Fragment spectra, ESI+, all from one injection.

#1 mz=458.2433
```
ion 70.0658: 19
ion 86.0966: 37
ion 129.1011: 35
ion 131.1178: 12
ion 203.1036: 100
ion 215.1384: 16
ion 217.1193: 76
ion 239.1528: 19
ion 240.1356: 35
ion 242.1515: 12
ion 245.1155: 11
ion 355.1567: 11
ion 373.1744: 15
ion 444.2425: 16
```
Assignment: Low-mass fragments fit 86.0966 C5H12N+, 70.0658 C4H8N+. Retention 1.8 min.

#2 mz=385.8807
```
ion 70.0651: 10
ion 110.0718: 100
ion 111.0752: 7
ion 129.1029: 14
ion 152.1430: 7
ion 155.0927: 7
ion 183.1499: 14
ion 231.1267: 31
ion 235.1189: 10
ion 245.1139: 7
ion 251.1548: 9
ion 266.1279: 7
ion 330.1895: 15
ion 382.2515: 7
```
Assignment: Low-mass fragments fit 152.1430 C10H18N+, 129.1029 C6H13N2O+, 70.0651 C4H8N+. Retention 1.3 min.

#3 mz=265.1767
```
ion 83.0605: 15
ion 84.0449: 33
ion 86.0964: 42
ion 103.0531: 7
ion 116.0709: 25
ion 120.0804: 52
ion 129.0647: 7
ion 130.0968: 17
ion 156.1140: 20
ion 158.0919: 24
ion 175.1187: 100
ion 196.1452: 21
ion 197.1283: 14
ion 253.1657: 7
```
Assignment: Low-mass fragments fit 130.0968 C5H12N3O+, 116.0709 C5H10NO2+, 86.0964 C5H12N+. Retention 1.6 min.

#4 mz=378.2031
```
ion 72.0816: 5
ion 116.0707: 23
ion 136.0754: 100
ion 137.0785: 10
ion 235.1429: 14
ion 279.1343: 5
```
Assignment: Tentatively Tyr-Val-Pro, CC(C)C(NC(=O)C(N)Cc1ccc(O)cc1)C(=O)N1CCCC1C(=O)O or a related isomer (C19H27N3O5, [M+H]+). Class: Carboxylic acids and derivatives. (p = 0.52). Retention 1.7 min.
Possible structures for C19H27N3O5 [M+H]+ (probability): Val-Tyr-Pro, CC(C)C(N)C(=O)NC(Cc1ccc(O)cc1)C(=O)N1CCCC1C(=O)O 27%; Tyr-Val-Pro, CC(C)C(NC(=O)C(N)Cc1ccc(O)cc1)C(=O)N1CCCC1C(=O)O 20%; not listed 53%
Assigned peaks: m/z 279.1343 C14H19N2O4+ (loss of C5H9NO); m/z 235.1429 C13H19N2O2+ (loss of C6H9NO3); m/z 136.0754 C8H10NO+; m/z 116.0707 C5H10NO2+; m/z 72.0816 C4H10N+

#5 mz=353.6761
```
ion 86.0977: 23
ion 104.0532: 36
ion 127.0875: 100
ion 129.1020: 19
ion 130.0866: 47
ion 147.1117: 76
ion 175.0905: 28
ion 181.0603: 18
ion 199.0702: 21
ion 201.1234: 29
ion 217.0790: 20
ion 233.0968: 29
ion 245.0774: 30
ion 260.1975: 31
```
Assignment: Low-mass fragments fit 130.0866 C6H12NO2+, 127.0875 C6H11N2O+. Retention 1.5 min.

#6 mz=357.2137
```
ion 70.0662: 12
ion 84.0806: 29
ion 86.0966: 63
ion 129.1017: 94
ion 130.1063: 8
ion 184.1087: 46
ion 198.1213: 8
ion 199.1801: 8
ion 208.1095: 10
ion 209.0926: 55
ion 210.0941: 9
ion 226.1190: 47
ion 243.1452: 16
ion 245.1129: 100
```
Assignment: Ion formula probably C16H29N4O5+. (p = 0.70). Retention 1.4 min.
Assigned peaks: m/z 245.1129 C10H17N2O5+ (loss of C6H12N2); m/z 243.1452 C10H19N4O3+ (loss of C6H10O2); m/z 226.1190 C10H16N3O3+ (loss of C6H13NO2); m/z 209.0926 C10H13N2O3+ (loss of C6H16N2O2); m/z 199.1801 C11H23N2O+ (loss of C5H6N2O4); m/z 184.1087 C8H14N3O2+ (loss of C8H15NO3); m/z 129.1017 C6H13N2O+; m/z 86.0966 C5H12N+; m/z 84.0806 C5H10N+

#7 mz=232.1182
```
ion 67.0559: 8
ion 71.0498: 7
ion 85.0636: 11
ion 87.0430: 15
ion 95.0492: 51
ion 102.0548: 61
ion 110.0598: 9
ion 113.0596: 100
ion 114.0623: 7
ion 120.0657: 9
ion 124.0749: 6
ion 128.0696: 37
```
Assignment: C10H18NO5+; most likely C10H17NO5 as [M+H]+. No structure assigned. (p = 0.87). Retention 1.7 min.
Possible structures for C10H17NO5 [M+H]+ (probability): CC(=CC(=O)N(O)CCCC(=O)O)CCO (in silico) 18%; not listed 82%
Assigned peaks: m/z 128.0696 C6H10NO2+ (loss of C4H8O3); m/z 124.0749 C7H10NO+ (loss of C3H8O4); m/z 113.0596 C6H9O2+ (loss of C4H9NO3); m/z 110.0598 C6H8NO+ (loss of C4H10O4); m/z 102.0548 C4H8NO2+ (loss of C6H10O3); m/z 95.0492 C6H7O+ (loss of C4H11NO4); m/z 71.0498 C4H7O+ (loss of C6H11NO4)

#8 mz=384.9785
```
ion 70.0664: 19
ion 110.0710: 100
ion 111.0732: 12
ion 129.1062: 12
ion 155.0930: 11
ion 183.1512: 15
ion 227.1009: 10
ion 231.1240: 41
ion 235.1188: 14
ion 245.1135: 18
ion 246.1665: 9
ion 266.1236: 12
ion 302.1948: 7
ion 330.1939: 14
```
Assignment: Low-mass fragments fit 110.0710 C5H8N3+. Retention 1.4 min.

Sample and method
Source given for the study: food metagenome
Mass spectrometer: maXis
Study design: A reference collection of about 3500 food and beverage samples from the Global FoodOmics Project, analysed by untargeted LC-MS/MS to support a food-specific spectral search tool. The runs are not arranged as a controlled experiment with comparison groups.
Sample: method: C18 RP-UHPLC, Bruker maXis Impact Q-TOF, positive mode LC-MS/MS; material: food and beverage; extract: ethanol
Study: Global Foodomics dataset 3500
Tags: food
MassIVE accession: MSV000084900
